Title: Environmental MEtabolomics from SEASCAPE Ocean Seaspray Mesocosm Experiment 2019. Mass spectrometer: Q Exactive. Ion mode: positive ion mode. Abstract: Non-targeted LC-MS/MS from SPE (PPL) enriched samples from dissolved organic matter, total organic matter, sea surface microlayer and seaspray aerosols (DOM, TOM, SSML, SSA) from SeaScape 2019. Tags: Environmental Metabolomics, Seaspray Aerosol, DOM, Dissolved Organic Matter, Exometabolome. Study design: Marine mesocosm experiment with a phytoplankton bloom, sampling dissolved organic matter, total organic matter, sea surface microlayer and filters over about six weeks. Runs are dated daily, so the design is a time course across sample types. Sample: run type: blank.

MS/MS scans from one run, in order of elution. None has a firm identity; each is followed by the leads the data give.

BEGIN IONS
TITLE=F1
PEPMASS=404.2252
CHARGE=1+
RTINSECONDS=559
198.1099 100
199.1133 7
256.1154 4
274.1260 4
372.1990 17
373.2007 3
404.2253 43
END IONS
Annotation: Mass differences fit CH4O to 372.1990. Candidate ion formulas, none certain: C17H35NNaO8+, score 0.59. If right, neutral C17H35NO8, [M+Na]+. If C17H35NNaO8+: peaks explained: 372.1990 C16H31NNaO7+, 256.1154 C10H19NNaO5+, 198.1099 C8H17NNaO3+. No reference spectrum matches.

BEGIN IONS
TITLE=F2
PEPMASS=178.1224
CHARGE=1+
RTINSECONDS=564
107.0854 3 C8H11+
122.0599 4 C7H8NO+
122.0964 2 C8H12N+
133.0647 1
150.0913 28 C9H12NO+
161.0596 1
163.0628 8
178.1225 100 C11H16NO+ precursor
END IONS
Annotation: Likely formula C11H15NO ([M+H]+, ion C11H16NO+). Estimated probability 0.84.

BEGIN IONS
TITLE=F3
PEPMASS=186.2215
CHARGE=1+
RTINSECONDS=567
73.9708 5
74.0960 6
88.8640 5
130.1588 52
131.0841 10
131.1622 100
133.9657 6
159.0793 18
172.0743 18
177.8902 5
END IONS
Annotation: The ion is C12H28N+. Some main peaks are unassigned, so the spectrum may be mixed.

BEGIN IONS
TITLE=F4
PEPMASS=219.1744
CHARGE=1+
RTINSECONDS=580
119.0854 5 C9H11+
133.1011 1 C10H13+
161.1326 1 C12H17+
203.1430 12 C14H19O+
204.1462 1
219.1743 100 C15H23O+ precursor
END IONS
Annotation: Likely formula C15H22O ([M+H]+, ion C15H23O+). Estimated probability 0.78.

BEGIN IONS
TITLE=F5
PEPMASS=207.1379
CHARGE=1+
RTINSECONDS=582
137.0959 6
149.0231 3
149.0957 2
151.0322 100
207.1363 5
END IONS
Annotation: Best ion formula, uncertain: C13H19O2+. A better scan would help confirm this. Some main peaks are unassigned, so the spectrum may be mixed.

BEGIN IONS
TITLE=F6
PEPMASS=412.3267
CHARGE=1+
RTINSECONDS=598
59.0489 95 C3H7O+
117.0908 100 C6H13O2+
171.0991 6
175.1322 14 C9H19O3+
199.9625 7
214.1052 29
221.1145 10
238.1420 11
256.1604 5
406.2231 5
END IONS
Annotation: Likely formula C20H42O7 ([M+NH4]+, ion C20H46NO7+). Likely class: Organooxygen compounds. A better scan would help confirm this. Estimated probability 0.78.
Chance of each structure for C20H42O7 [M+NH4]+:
  CCOC(C)COC(C)COC(C)COC(C)COC(C)COC(C)CO, p=0.25
  CCOCC(C)OCC(C)OCC(C)OCC(C)OCC(C)OCC(C)O, p=0.25
  not listed, p=0.50

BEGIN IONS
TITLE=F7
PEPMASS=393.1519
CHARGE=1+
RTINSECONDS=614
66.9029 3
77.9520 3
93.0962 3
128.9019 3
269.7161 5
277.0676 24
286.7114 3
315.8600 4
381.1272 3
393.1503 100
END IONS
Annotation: Best ion formula, uncertain: C18H26NaO8+. A better scan would help confirm this.

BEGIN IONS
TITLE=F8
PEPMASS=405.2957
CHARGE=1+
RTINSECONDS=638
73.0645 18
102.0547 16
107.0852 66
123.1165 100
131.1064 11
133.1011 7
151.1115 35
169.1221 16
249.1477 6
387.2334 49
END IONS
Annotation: Low-mass fragments fit 169.1221 C10H17O2+, 151.1115 C10H15O+, 133.1011 C10H13+, 131.1064 C7H15O2+, 123.1165 C9H15+, 107.0852 C8H11+, 102.0547 C4H8NO2+, 73.0645 C4H9O+. No formula scored well. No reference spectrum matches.

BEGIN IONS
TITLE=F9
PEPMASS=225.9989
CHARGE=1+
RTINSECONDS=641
179.9934 100 C8H6NS2+
198.0039 7 C8H8NOS2+
207.9883 77 C9H6NOS2+
225.9989 28 C9H8NO2S2+ precursor
END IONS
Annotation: [M+H]+ of C9H7NO2S2, probably 2-(1,3-benzothiazol-2-ylsulfanyl)acetic acid, O=C(O)CSc1nc2ccccc2s1. Likely class: Benzothiazoles. Estimated probability 0.79.
Chance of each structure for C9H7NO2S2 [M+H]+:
  2-(1,3-benzothiazol-2-ylsulfanyl)acetic acid, O=C(O)CSc1nc2ccccc2s1, p=0.79
  not listed, p=0.21

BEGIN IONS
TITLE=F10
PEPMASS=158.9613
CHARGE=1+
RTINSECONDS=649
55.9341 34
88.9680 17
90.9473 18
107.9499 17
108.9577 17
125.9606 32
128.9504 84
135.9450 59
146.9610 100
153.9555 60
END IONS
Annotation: Likely inorganic or metal-containing ion. Estimated probability 0.80.

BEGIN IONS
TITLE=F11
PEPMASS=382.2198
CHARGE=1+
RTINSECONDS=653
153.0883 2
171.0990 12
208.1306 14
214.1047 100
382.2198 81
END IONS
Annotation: Candidate ion formulas, none certain: C18H33NNaO6+, score 0.21. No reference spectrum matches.

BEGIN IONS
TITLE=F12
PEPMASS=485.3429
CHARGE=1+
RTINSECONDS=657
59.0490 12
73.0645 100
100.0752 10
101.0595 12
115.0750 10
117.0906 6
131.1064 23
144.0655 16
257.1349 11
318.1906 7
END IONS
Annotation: Low-mass fragments fit 144.0655 C6H10NO3+, 131.1064 C7H15O2+, 117.0906 C6H13O2+, 115.0750 C6H11O2+, 101.0595 C5H9O2+, 100.0752 C5H10NO+, 73.0645 C4H9O+, 59.0490 C3H7O+. No formula scored well. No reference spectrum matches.

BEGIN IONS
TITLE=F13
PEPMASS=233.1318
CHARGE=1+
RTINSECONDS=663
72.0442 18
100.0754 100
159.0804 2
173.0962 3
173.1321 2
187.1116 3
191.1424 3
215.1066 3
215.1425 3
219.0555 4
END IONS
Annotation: Low-mass fragments fit 100.0754 C5H10NO+, 72.0442 C3H6NO+. Candidate ion formulas, none certain: C10H21N2O2S+, score 0.11. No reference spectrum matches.

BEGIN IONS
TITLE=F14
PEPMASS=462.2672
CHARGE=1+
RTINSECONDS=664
256.1516 100 C11H23NNaO4+
257.1550 8
271.1514 2
300.1414 6 C12H23NNaO6+
314.1570 4 C13H25NNaO6+
430.2407 18 C19H37NNaO8+
431.2438 3
462.2671 32 C20H41NNaO9+ precursor
END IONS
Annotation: Best ion formula, uncertain: C20H41NNaO9+. Another ion of the same compound would help confirm this. Estimated probability 0.77.

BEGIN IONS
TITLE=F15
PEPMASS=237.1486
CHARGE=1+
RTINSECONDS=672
83.0854 25 C6H11+
107.0851 21 C8H11+
137.0960 23 C9H13O+
149.1323 39 C11H17+
159.1169 30 C12H15+
161.0958 26 C11H13O+
177.1271 43 C12H17O+
179.1066 100 C11H15O2+
195.1380 55 C12H19O2+
208.0993 70
END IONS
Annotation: Likely formula C14H20O3 ([M+H]+, ion C14H21O3+). Estimated probability 0.76.

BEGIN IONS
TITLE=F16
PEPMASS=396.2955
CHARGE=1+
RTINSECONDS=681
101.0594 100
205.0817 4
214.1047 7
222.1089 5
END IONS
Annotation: Low-mass fragments fit 101.0594 C5H9O2+. Candidate ion formulas, none certain: C19H42NO7+, score 0.41. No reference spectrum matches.

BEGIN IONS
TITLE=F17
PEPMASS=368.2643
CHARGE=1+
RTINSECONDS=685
101.0593 100 C5H9O2+
171.0972 4
174.8614 2
176.1061 5 C11H14NO+
194.1148 14
204.0997 5
214.1042 10
260.1379 2
282.3458 2
321.7285 3
END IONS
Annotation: Likely formula C17H34O7 ([M+NH4]+, ion C17H38NO7+). A better scan would help confirm this. Estimated probability 0.87.

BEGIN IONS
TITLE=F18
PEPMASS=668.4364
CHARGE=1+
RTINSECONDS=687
88.0390 99 C3H6NO2+
107.0852 30 C8H11+
111.0801 31 C7H11O+
121.1010 54 C9H13+
155.1065 34 C9H15O2+
175.1478 30 C13H19+
211.1322 25 C12H19O3+
280.1904 46 C16H26NO3+
298.2007 100 C16H28NO4+
376.2849 25 C23H38NO3+
END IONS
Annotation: Best ion formula, uncertain: C36H62NO10+. Estimated probability 0.85.

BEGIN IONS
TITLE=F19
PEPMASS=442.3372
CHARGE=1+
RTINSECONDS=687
59.0489 100 C3H7O+
117.0906 83 C6H13O2+
175.1315 10 C9H19O3+
214.1026 11
236.1237 14
251.1244 13
258.2147 5
268.1492 7
295.8612 4
410.2105 10
END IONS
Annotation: [M+NH4]+ of C21H44O8, probably PPG (7), CC(O)COC(C)COC(C)COC(C)COC(C)COC(C)COC(C)CO. Likely class: Organooxygen compounds. A better scan would help confirm this. Estimated probability 0.86.
Chance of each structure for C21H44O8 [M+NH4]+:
  PPG (7), CC(O)COC(C)COC(C)COC(C)COC(C)COC(C)COC(C)CO, p=0.86
  not listed, p=0.14

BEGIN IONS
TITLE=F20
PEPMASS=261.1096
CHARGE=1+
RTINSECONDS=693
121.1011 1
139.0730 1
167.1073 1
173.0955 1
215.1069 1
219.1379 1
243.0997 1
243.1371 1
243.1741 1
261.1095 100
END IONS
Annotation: Best ion formula, uncertain: C13H18NaO4+.

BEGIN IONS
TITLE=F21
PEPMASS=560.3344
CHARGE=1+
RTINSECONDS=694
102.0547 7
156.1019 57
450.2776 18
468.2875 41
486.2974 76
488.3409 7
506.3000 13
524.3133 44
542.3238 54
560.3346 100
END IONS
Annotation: Mass differences fit H2O to 542.3238, 2 H2O to 524.3133. Low-mass fragments fit 156.1019 C8H14NO2+, 102.0547 C4H8NO2+. Candidate ion formulas, none certain: C33H47NNaO5+, score 0.14. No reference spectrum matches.

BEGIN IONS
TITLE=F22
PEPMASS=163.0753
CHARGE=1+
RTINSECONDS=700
105.0332 100 C7H5O+
163.0751 40 C10H11O2+ precursor
END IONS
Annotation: Likely formula C10H10O2 ([M+H]+, ion C10H11O2+). A better scan would help confirm this. Estimated probability 0.86.
Chance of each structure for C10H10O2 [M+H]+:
  Allyl benzoate, C=CCOC(=O)c1ccccc1, p=0.31
  Benzoylacetone, CC(=O)CC(=O)c1ccccc1, p=0.08
  not listed, p=0.61

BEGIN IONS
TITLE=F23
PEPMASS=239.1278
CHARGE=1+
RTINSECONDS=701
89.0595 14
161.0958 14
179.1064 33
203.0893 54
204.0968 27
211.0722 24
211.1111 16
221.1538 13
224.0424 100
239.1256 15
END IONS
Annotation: Best ion formula, uncertain: C13H19O4+. A better scan would help confirm this.

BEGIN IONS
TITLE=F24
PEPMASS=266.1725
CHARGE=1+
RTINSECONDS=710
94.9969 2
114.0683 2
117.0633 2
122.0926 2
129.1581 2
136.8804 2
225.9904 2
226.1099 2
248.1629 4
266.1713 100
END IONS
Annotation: The ion is C13H25NNaO3+. Another ion of the same compound would help confirm this.

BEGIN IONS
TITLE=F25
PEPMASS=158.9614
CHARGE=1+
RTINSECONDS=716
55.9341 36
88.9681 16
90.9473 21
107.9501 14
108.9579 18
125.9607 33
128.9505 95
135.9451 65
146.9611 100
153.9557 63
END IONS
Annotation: Likely inorganic or metal-containing ion. Estimated probability 0.80.

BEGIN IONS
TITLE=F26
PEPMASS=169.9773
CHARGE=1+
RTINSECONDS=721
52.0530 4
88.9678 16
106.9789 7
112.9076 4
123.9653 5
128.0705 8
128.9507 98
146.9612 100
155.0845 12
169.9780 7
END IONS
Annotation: Likely inorganic or metal-containing ion. Estimated probability 0.80.

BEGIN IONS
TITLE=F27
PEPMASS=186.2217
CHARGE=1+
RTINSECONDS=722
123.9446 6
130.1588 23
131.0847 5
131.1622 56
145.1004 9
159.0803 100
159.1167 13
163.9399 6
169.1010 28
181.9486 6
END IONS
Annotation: The ion is C12H28N+. Some main peaks are unassigned, so the spectrum may be mixed.

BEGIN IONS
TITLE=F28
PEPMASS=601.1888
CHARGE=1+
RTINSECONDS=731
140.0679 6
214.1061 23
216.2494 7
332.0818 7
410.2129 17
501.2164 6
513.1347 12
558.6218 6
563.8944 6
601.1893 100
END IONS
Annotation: The ion is C28H34NaO13+. A better scan would help confirm this.

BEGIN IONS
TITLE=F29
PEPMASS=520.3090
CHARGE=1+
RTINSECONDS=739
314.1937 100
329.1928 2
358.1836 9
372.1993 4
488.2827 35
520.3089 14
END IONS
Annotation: Mass differences fit CH4O to 488.2827. Candidate ion formulas, none certain: C29H46NO5S+, score 0.72. If right, neutral C29H45NO5S, [M+H]+. If C29H46NO5S+: assigned ions: 488.2827 C28H42NO4S+, 358.1836 C21H28NO2S+, 314.1937 C20H28NS+. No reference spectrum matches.

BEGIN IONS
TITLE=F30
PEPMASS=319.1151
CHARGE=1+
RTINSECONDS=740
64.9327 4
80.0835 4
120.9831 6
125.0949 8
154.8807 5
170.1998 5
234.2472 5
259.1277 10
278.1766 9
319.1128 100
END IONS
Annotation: Best ion formula, uncertain: C15H20NaO6+. A better scan would help confirm this.

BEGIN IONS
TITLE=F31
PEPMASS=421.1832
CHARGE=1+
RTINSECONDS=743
107.0855 3 C8H11+
149.0227 6 C8H5O3+
163.1308 3
178.1561 3
193.0495 7 C10H9O4+
305.0985 40 C14H18NaO6+
312.6895 2
343.7711 3
346.0587 3
421.1801 100 C20H30NaO8+ precursor
END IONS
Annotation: Best ion formula, uncertain: C20H30NaO8+. Likely class: Benzene and substituted derivatives. Estimated probability 0.81.

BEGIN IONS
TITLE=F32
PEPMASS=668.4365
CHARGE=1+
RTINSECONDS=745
88.0390 100 C3H6NO2+
107.0852 26 C8H11+
111.0802 32 C7H11O+
121.1010 45 C9H13+
137.0959 23 C9H13O+
155.1065 34 C9H15O2+
167.1066 22 C10H15O2+
175.1479 27 C13H19+
280.1902 40 C16H26NO3+
298.2010 82 C16H28NO4+
END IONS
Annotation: Best ion formula, uncertain: C36H62NO10+. Estimated probability 0.85.

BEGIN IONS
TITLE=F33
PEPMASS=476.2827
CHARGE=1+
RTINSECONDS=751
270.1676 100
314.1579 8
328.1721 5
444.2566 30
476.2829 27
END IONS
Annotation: Mass differences fit CH4O to 444.2566. Candidate ion formulas, none certain: C21H43NNaO9+, score 0.20. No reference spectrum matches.

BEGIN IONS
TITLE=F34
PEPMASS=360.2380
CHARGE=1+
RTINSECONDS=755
88.0391 11 C3H6NO2+
89.0593 28 C4H9O2+
107.0700 10 C4H11O3+
109.1002 6 C8H13+
136.1117 23 C9H14N+
137.0946 8
154.1216 6 C9H16NO+
180.1016 26 C10H14NO2+
224.1277 49
242.1384 100 C12H20NO4+
END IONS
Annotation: Likely formula C18H33NO6 ([M+H]+, ion C18H34NO6+). Estimated probability 0.89.
Chance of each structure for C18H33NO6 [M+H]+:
  CCCCOCCOCCOC(=O)NCC1(CC(=O)O)CCCCC1 (in silico), p=0.11
  not listed, p=0.89
